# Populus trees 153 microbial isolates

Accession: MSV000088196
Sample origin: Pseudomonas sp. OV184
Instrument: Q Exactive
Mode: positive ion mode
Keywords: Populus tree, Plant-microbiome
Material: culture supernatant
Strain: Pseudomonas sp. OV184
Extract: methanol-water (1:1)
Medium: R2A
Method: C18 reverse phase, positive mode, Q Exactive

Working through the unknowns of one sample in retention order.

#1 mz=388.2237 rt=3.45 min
(201.1387,999) [C13H17N2+]; (132.0809,440) [C9H10N+]; (120.0809,386); (229.1339,381) [C14H17N2O+]; (257.1285,366) [C15H17N2O2+]; (291.1705,360) [C16H23N2O3+]; (202.1417,80); (388.2231,71) [C21H30N3O4+ precursor]; (292.1740,37); (230.1369,35); (258.1323,34); (133.0845,31); (245.1648,23); (129.1023,22); (245.1290,20); (275.1407,17); (116.0706,16); (121.0844,16); (211.1445,15); (105.0699,14); (132.1021,14); (347.1458,13)
Interpretation: Ion C21H30N3O4+, likely [M+H]+ of C21H29N3O4; structure open. Class: Carboxylic acids and derivatives. Estimated probability 0.87.

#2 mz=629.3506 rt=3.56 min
(367.1615,999); (323.1719,394) [C15H23N4O4+]; (298.1400,221) [C13H20N3O5+]; (241.1184,176) [C11H17N2O4+]; (385.1723,153) [C16H25N4O7+]; (357.1772,145) [C15H25N4O6+]; (197.1284,137) [C10H17N2O2+]; (210.0877,129) [C9H12N3O3+]; (408.2614,106) [C20H34N5O4+]; (313.1874,101) [C14H25N4O4+]; (368.1642,88); (295.1776,85) [C14H23N4O3+]; (245.1857,79) [C12H25N2O3+]; (254.1507,74) [C12H20N3O3+]; (341.1826,74) [C15H25N4O5+]; (324.1745,64); (213.1237,59) [C10H17N2O3+]; (129.1022,58); (173.1285,53) [C8H17N2O2+]; (339.1670,45) [C15H23N4O5+]; (169.1336,42) [C9H17N2O+]; (201.1232,41) [C9H17N2O3+]
Interpretation: Tentative composition C28H49N6O10+. Estimated probability 0.65.

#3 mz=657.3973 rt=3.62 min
(360.1921,999) [C19H26N3O4+]; (263.1392,459) [C14H19N2O3+]; (361.1954,110); (199.1442,79) [C10H19N2O2+]; (197.1285,47) [C10H17N2O2+]; (195.1129,43) [C10H15N2O2+]; (171.1494,41) [C9H19N2O+]; (169.1337,40); (126.0550,38); (264.1430,37); (166.0864,21); (296.1977,20); (459.2616,20); (120.0808,14)
Interpretation: Likely CC(C)C(N)C(=O)NC(C(=O)NC(C(=O)N1CCCC1C(=O)N1CCCC1C(=O)NC(Cc1ccccc1)C(=O)O)C(C)C)C(C)C or a close isomer (C34H52N6O7, [M+H]+). Class: Polypeptides. Estimated probability 0.72.
Structure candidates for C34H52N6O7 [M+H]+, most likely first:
  CC(C)C(N)C(=O)NC(C(=O)NC(C(=O)N1CCCC1C(=O)N1CCCC1C(=O)NC(Cc1ccccc1)C(=O)O)C(C)C)C(C)C 0.72
  something else 0.28

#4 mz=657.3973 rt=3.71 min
(360.1921,999) [C19H26N3O4+]; (263.1392,497) [C14H19N2O3+]; (361.1954,130); (199.1441,81) [C10H19N2O2+]; (197.1286,49) [C10H17N2O2+]; (195.1131,47) [C10H15N2O2+]; (264.1429,38); (126.0550,34); (171.1492,34); (169.1336,31); (120.0808,28); (166.0865,22); (296.1977,20); (459.2591,17); (167.1178,11)
Interpretation: Likely CC(C)C(N)C(=O)NC(C(=O)NC(C(=O)N1CCCC1C(=O)N1CCCC1C(=O)NC(Cc1ccccc1)C(=O)O)C(C)C)C(C)C or a close isomer (C34H52N6O7, [M+H]+). Class: Polypeptides. Estimated probability 0.72.
Structure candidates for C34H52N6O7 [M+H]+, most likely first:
  CC(C)C(N)C(=O)NC(C(=O)NC(C(=O)N1CCCC1C(=O)N1CCCC1C(=O)NC(Cc1ccccc1)C(=O)O)C(C)C)C(C)C 0.72
  something else 0.28

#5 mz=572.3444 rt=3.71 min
(473.2763,999) [C25H37N4O5+]; (169.1337,470) [C9H17N2O+]; (197.1286,321) [C10H17N2O2+]; (245.1288,255) [C14H17N2O2+]; (376.2236,193) [C20H30N3O4+]; (120.0808,180); (474.2782,151); (217.1337,138) [C13H17N2O+]; (279.1707,107) [C15H23N2O3+]; (158.0966,98) [C11H12N+]; (342.1444,98) [C18H20N3O4+]; (185.1071,91) [C12H13N2+]; (263.1390,84) [C14H19N2O3+]; (126.0550,83) [C6H8NO2+]; (360.1916,67) [C19H26N3O4+]; (195.1130,63) [C10H15N2O2+]; (342.1823,53) [C19H24N3O3+]; (413.2557,50) [C23H33N4O3+]; (473.2425,48); (229.1549,44) [C11H21N2O3+]; (129.1021,40); (136.0758,38)
Interpretation: Tentatively CC(C)CC(NC(=O)C(Cc1ccccc1)NC(=O)C1CCCN1C(=O)C1CCCN1C(=O)C(N)C(C)C)C(=O)O or a related isomer (C30H45N5O6, [M+H]+). Class: Polypeptides. Estimated probability 0.54.
Structure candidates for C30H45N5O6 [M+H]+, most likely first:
  CC(C)CC(NC(=O)C(Cc1ccccc1)NC(=O)C1CCCN1C(=O)C1CCCN1C(=O)C(N)C(C)C)C(=O)O 0.54
  CCC(C)C(NC(=O)C(Cc1ccccc1)NC(=O)C1CCCN1C(=O)C1CCCN1C(=O)C(N)C(C)C)C(=O)O (in silico) 0.05
  something else 0.41

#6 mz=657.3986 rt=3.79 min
(360.1921,999) [C19H26N3O4+]; (263.1393,497) [C14H19N2O3+]; (361.1957,109); (199.1442,70) [C10H19N2O2+]; (197.1282,52) [C10H17N2O2+]; (264.1429,49); (169.1338,46) [C9H17N2O+]; (195.1130,35); (126.0549,32); (120.0808,28); (296.1971,28); (171.1493,26); (110.0713,25); (459.2613,20); (129.1024,17); (213.1236,15); (608.1687,13); (166.0863,13); (526.4455,12); (183.9388,11); (209.1287,11); (524.9167,11)
Interpretation: Likely CC(C)C(N)C(=O)NC(C(=O)NC(C(=O)N1CCCC1C(=O)N1CCCC1C(=O)NC(Cc1ccccc1)C(=O)O)C(C)C)C(C)C or a close isomer (C34H52N6O7, [M+H]+). Class: Polypeptides. Estimated probability 0.72.
Structure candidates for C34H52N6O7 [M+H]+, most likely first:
  CC(C)C(N)C(=O)NC(C(=O)NC(C(=O)N1CCCC1C(=O)N1CCCC1C(=O)NC(Cc1ccccc1)C(=O)O)C(C)C)C(C)C 0.72
  something else 0.28

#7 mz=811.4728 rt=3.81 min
(360.1921,999); (263.1393,481) [C14H19N2O3+]; (353.2187,187); (325.2236,139) [C16H29N4O3+]; (424.2910,115); (361.1956,108); (254.1500,104) [C12H20N3O3+]; (407.2654,92); (169.1335,79) [C9H17N2O+]; (197.1288,76) [C10H17N2O2+]; (308.1975,66) [C16H26N3O3+]; (379.2698,61); (452.2859,61); (155.0815,60) [C7H11N2O2+]; (195.1127,47) [C10H15N2O2+]; (264.1423,37); (127.0866,34); (166.0863,33); (211.1437,30); (214.1552,28); (675.2806,19); (226.1549,18)
Interpretation: Tentative composition C41H63N8O9+. Estimated probability 0.76.

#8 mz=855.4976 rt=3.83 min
(360.1920,999); (263.1392,473) [C14H19N2O3+]; (397.2448,335); (298.1763,179) [C14H24N3O4+]; (197.1285,148) [C10H17N2O2+]; (296.1970,133) [C15H26N3O3+]; (361.1954,111); (169.1336,102) [C9H17N2O+]; (478.3029,87); (496.3131,79); (280.1655,72) [C14H22N3O3+]; (369.2499,72); (379.2343,67); (468.3181,55); (395.2658,45); (195.1129,43) [C10H15N2O2+]; (199.1076,34); (398.2486,30); (367.2704,27); (300.1918,27); (199.1439,26); (126.0551,25)
Interpretation: Tentatively CC(C)C(NC(=O)C(NC(=O)C1CCCN1C(=O)C(N)C(C)O)C(C)C)C(=O)NC(C(=O)N1CCCC1C(=O)N1CCCC1C(=O)NC(Cc1ccccc1)C(=O)O)C(C)C or a related isomer (C43H66N8O10, [M+H]+). Class: Polypeptides. Estimated probability 0.63.
Structure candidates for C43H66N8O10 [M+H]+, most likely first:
  CC(C)C(NC(=O)C(NC(=O)C1CCCN1C(=O)C(N)C(C)O)C(C)C)C(=O)NC(C(=O)N1CCCC1C(=O)N1CCCC1C(=O)NC(Cc1ccccc1)C(=O)O)C(C)C 0.63
  something else 0.37

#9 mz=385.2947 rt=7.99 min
(137.1325,999) [C10H17+]; (153.1275,693) [C10H17O+]; (135.1169,528) [C10H15+]; (161.1326,505) [C12H17+]; (155.1431,384) [C10H19O+]; (179.1431,276) [C12H19O+]; (171.1380,158) [C10H19O2+]; (119.0856,145) [C9H11+]; (107.0856,112) [C8H11+]; (133.1012,104) [C10H13+]; (105.0699,82) [C8H9+]; (138.1358,64); (121.1012,60) [C9H13+]; (109.1012,56) [C8H13+]; (154.1308,44); (197.1537,42) [C12H21O2+]; (162.1359,35); (136.1202,34); (123.0805,30); (111.0805,28); (156.1464,25); (180.1464,22)
Interpretation: Tentative composition C22H41O5+. Estimated probability 0.72.

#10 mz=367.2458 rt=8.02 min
(367.2459,999) [C19H36NaO5+ precursor]; (137.1326,174) [C10H17+]; (161.1326,124) [C12H17+]; (183.0993,102) [C8H16NaO3+]; (153.1275,100) [C10H17O+]; (135.1169,93) [C10H15+]; (179.1432,71) [C12H19O+]; (123.0417,42) [C5H8NaO2+]; (119.0857,42) [C9H11+]; (123.0805,39) [C8H11O+]; (107.0857,31) [C8H11+]; (237.1102,30) [C11H18NaO4+]; (109.1012,28) [C8H13+]; (121.1012,27) [C9H13+]; (133.1013,26) [C10H13+]; (105.0699,18) [C8H9+]; (171.1377,16) [C10H19O2+]; (137.0573,15) [C6H10NaO2+]; (123.1169,14) [C9H15+]; (111.0804,14) [C7H11O+]; (113.0598,14) [C6H9O2+]; (193.0837,13) [C9H14NaO3+]
Interpretation: Tentative composition C19H36NaO5+. Estimated probability 0.66.
Structure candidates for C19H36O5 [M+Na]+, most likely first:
  bempedoic acid, CC(C)(CCCCCC(O)CCCCCC(C)(C)C(=O)O)C(=O)O 0.09
  3-(11,11-dimethyldodecyl)-3-hydroxypentanedioic acid, CC(C)(C)CCCCCCCCCCC(O)(CC(=O)O)CC(=O)O 0.03
  something else 0.88

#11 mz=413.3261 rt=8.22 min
(165.1639,999) [C12H21+]; (109.1012,910) [C8H13+]; (183.1744,872) [C12H23O+]; (153.1274,419) [C10H17O+]; (135.1168,260) [C10H15+]; (189.1638,182) [C14H21+]; (123.1168,140) [C9H15+]; (225.1850,129) [C14H25O2+]; (171.1380,97) [C10H19O2+]; (207.1744,93) [C14H23O+]; (166.1671,78); (107.0856,71) [C8H11+]; (184.1777,65); (133.1012,47) [C10H13+]; (110.1046,40); (147.1169,27); (119.0856,26); (243.1956,24); (154.1307,23); (163.1483,18); (111.0804,16); (190.1672,16)
Interpretation: Ion C24H45O5+, likely [M+H]+ of C24H44O5; structure open. Class: Fatty Acyls. Estimated probability 0.79.

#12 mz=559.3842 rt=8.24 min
(165.1639,999) [C12H21+]; (183.1745,903) [C12H23O+]; (109.1013,686) [C8H13+]; (153.1275,483) [C10H17O+]; (135.1169,213) [C10H15+]; (171.1381,190) [C10H19O2+]; (225.1851,181) [C14H25O2+]; (207.1746,177) [C14H23O+]; (189.1638,175) [C14H21+]; (559.3848,106) [C30H55O9+ precursor]; (123.1169,94) [C9H15+]; (107.0856,73) [C8H11+]; (166.1673,55); (243.1954,54) [C14H27O3+]; (184.1781,51); (133.1012,41) [C10H13+]; (137.1324,32); (110.1046,31); (111.0805,29); (123.0805,28); (154.1308,28); (121.1010,25)
Interpretation: Tentatively CCCCCCCCC=CCC(CC(=O)OC(CCCCCCC)CC(=O)O)OC1OC(C)C(O)C(O)C1O or a related isomer (C30H54O9, [M+H]+). Class: Fatty Acyls. Estimated probability 0.50.

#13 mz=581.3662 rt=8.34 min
(581.3664,999) [C30H54NaO9+ precursor]; (435.3083,523) [C24H44NaO5+]; (383.2042,367) [C18H32NaO7+]; (237.1462,347) [C12H22NaO3+]; (436.3117,87); (384.2077,45); (238.1497,24); (169.0472,20); (187.0578,15); (278.1727,7); (123.0804,6)
Interpretation: Ion C30H54NaO9+, likely [M+Na]+ of C30H54O9; structure open. Class: Fatty Acyls. This scan alone may not settle the call. Estimated probability 0.89.
Structure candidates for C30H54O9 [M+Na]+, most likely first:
  CCCCCCC=CCCCC(CC(=O)OC(CCCCCCC)CC(=O)O)OC1OC(C)C(O)C(O)C1O 0.20
  something else 0.80

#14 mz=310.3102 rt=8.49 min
(310.3106,999) [C20H40NO+ precursor]; (228.2324,466) [C14H30NO+]; (270.2791,280) [C17H36NO+]; (181.0836,73); (123.0417,69); (109.1014,61) [C8H13+]; (237.1100,51); (229.2355,36); (137.0574,34); (179.0680,30); (269.1364,24); (123.0804,24) [C8H11O+]; (111.1170,21) [C8H15+]; (193.0837,21); (253.1050,20); (123.1170,19) [C9H15+]; (107.0855,18); (195.0996,18); (135.1170,18); (253.1411,17); (125.0962,17); (121.1011,16)
Interpretation: Tentative composition C20H40NO+. Estimated probability 0.63.

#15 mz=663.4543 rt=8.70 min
(495.2661,999) [C30H40O4P+]; (551.3285,329) [C34H48O4P+]; (439.2034,206) [C26H32O4P+]; (496.2695,175); (552.3320,60); (607.3917,50) [C38H56O4P+]; (383.1402,41) [C22H24O4P+]; (440.2084,25); (327.0783,14)
Interpretation: [M+H]+ of C42H63O4P, probably Tris(2,4-di-tert-butylphenyl)phosphate, CC(C)(C)c1ccc(OP(=O)(Oc2ccc(C(C)(C)C)cc2C(C)(C)C)Oc2ccc(C(C)(C)C)cc2C(C)(C)C)c(C(C)(C)C)c1. Class: Organic phosphoric acids and derivatives. Estimated probability 0.84.
Structure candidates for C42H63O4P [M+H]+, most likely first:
  Tris(2,4-di-tert-butylphenyl)phosphate, CC(C)(C)c1ccc(OP(=O)(Oc2ccc(C(C)(C)C)cc2C(C)(C)C)Oc2ccc(C(C)(C)C)cc2C(C)(C)C)c(C(C)(C)C)c1 0.84
  something else 0.16

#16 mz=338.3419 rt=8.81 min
(338.3419,999) [C22H44NO+ precursor]; (256.2637,358) [C16H34NO+]; (303.3049,129) [C22H39+]; (321.3151,107) [C22H41O+]; (135.1169,104) [C10H15+]; (109.1014,102) [C8H13+]; (149.1325,85) [C11H17+]; (111.1168,72) [C8H15+]; (121.1011,64) [C9H13+]; (163.1483,54) [C12H19+]; (123.1168,40) [C9H15+]; (125.0960,40) [C8H13O+]; (111.0804,36) [C7H11O+]; (107.0855,36) [C8H11+]; (128.1071,35) [C7H14NO+]; (177.1640,31) [C13H21+]; (114.0914,31) [C6H12NO+]; (142.1226,31) [C8H16NO+]; (257.2662,31); (191.1790,28); (137.1325,26) [C10H17+]; (170.1541,26) [C10H20NO+]
Interpretation: Ion C22H44NO+, likely [M+H]+ of C22H43NO; structure open. Estimated probability 0.93.

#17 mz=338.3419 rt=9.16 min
(338.3421,999) [C22H44NO+ precursor]; (321.3156,227) [C22H41O+]; (303.3053,211) [C22H39+]; (209.0786,198); (121.1013,164) [C9H13+]; (135.1171,152) [C10H15+]; (109.1013,140) [C8H13+]; (111.1170,129) [C8H15+]; (149.1329,123) [C11H17+]; (163.1480,98) [C12H19+]; (111.0804,91) [C7H11O+]; (123.1168,81) [C9H15+]; (137.0575,76); (223.0943,75); (297.1316,74); (114.0914,74) [C6H12NO+]; (107.0856,73) [C8H11+]; (125.0962,71) [C8H13O+]; (123.0415,64); (128.1070,62) [C7H14NO+]; (139.1118,54) [C9H15O+]; (265.1055,50)
Interpretation: Tentatively the lipid FA 22:1 amide (C22H43NO, [M+H]+). Estimated probability 0.58.

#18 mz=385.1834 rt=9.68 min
(255.1205,999) [C11H20NaO5+]; (123.0417,567) [C5H8NaO2+]; (385.1839,457) [C17H30NaO8+ precursor]; (137.0574,420) [C6H10NaO2+]; (183.0629,253) [C7H12NaO4+]; (181.0836,224) [C8H14NaO3+]; (197.0784,200) [C8H14NaO4+]; (125.0212,117) [C4H6NaO3+]; (237.1101,115) [C11H18NaO4+]; (121.0625,115) [C6H10NaO+]; (311.1465,108) [C14H24NaO6+]; (179.0679,107) [C8H12NaO3+]; (195.0993,101) [C9H16NaO3+]; (179.1044,90) [C9H16NaO2+]; (138.0652,72); (164.0810,70); (253.1049,61) [C11H18NaO5+]; (124.0451,54); (209.0786,44) [C9H14NaO4+]; (165.0524,44) [C7H10NaO3+]; (139.0729,44) [C6H12NaO2+]; (177.0889,44) [C9H14NaO2+]
Interpretation: Tentative composition C17H30NaO8+. Estimated probability 0.60.

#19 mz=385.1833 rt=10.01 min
(255.1206,999) [C11H20NaO5+]; (123.0417,586) [C5H8NaO2+]; (137.0574,461) [C6H10NaO2+]; (385.1836,418) [C17H30NaO8+ precursor]; (183.0630,236) [C7H12NaO4+]; (181.0836,214) [C8H14NaO3+]; (197.0785,175) [C8H14NaO4+]; (121.0624,126) [C6H10NaO+]; (311.1468,119) [C14H24NaO6+]; (237.1101,117) [C11H18NaO4+]; (125.0211,108) [C4H6NaO3+]; (179.0678,85) [C8H12NaO3+]; (179.1042,80) [C9H16NaO2+]; (253.1044,75) [C11H18NaO5+]; (195.0989,75) [C9H16NaO3+]; (165.0522,64) [C7H10NaO3+]; (138.0654,56); (164.0810,47); (256.1236,46); (193.0836,45) [C9H14NaO3+]; (223.0941,45) [C10H16NaO4+]; (177.0887,42) [C9H14NaO2+]
Interpretation: Tentative composition C17H30NaO8+. Estimated probability 0.60.

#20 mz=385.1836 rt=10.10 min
(255.1205,999) [C11H20NaO5+]; (123.0417,558) [C5H8NaO2+]; (385.1832,417) [C17H30NaO8+ precursor]; (137.0573,392) [C6H10NaO2+]; (181.0837,241) [C8H14NaO3+]; (183.0628,225) [C7H12NaO4+]; (197.0785,195) [C8H14NaO4+]; (121.0624,149) [C6H10NaO+]; (179.0678,142) [C8H12NaO3+]; (311.1464,127) [C14H24NaO6+]; (237.1096,117) [C11H18NaO4+]; (179.1043,91) [C9H16NaO2+]; (256.1234,89); (125.0209,76) [C4H6NaO3+]; (195.0991,66) [C9H16NaO3+]; (253.1043,63) [C11H18NaO5+]; (223.0941,57) [C10H16NaO4+]; (138.0651,57); (193.0837,56) [C9H14NaO3+]; (139.0730,52) [C6H12NaO2+]; (165.0524,49) [C7H10NaO3+]; (164.0809,47)
Interpretation: Tentative composition C17H30NaO8+. Estimated probability 0.60.

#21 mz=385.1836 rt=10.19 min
(255.1205,999) [C11H20NaO5+]; (123.0417,637) [C5H8NaO2+]; (137.0574,507) [C6H10NaO2+]; (385.1834,468) [C17H30NaO8+ precursor]; (183.0630,298) [C7H12NaO4+]; (181.0837,271) [C8H14NaO3+]; (197.0784,245) [C8H14NaO4+]; (121.0625,200) [C6H10NaO+]; (237.1098,154) [C11H18NaO4+]; (311.1470,152) [C14H24NaO6+]; (195.0992,117) [C9H16NaO3+]; (179.0679,109) [C8H12NaO3+]; (179.1042,105) [C9H16NaO2+]; (125.0209,97) [C4H6NaO3+]; (256.1236,88); (165.0523,77) [C7H10NaO3+]; (138.0653,76); (253.1051,73) [C11H18NaO5+]; (164.0809,69); (223.0941,63) [C10H16NaO4+]; (295.1522,54) [C14H24NaO5+]; (239.0889,53) [C10H16NaO5+]
Interpretation: Tentative composition C17H30NaO8+. Estimated probability 0.60.

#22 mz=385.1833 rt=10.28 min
(255.1205,999) [C11H20NaO5+]; (123.0417,544) [C5H8NaO2+]; (137.0574,507) [C6H10NaO2+]; (385.1836,480) [C17H30NaO8+ precursor]; (181.0837,236) [C8H14NaO3+]; (183.0628,215) [C7H12NaO4+]; (197.0787,184) [C8H14NaO4+]; (311.1464,134) [C14H24NaO6+]; (237.1095,107) [C11H18NaO4+]; (121.0623,106) [C6H10NaO+]; (179.0678,104) [C8H12NaO3+]; (253.1051,102) [C11H18NaO5+]; (179.1046,88) [C9H16NaO2+]; (138.0654,74); (125.0210,71) [C4H6NaO3+]; (165.0523,69) [C7H10NaO3+]; (195.0993,68) [C9H16NaO3+]; (256.1241,66); (193.0836,52) [C9H14NaO3+]; (151.0730,52) [C7H12NaO2+]; (223.0941,48) [C10H16NaO4+]; (197.1146,44) [C9H18NaO3+]
Interpretation: Tentative composition C17H30NaO8+. Estimated probability 0.60.
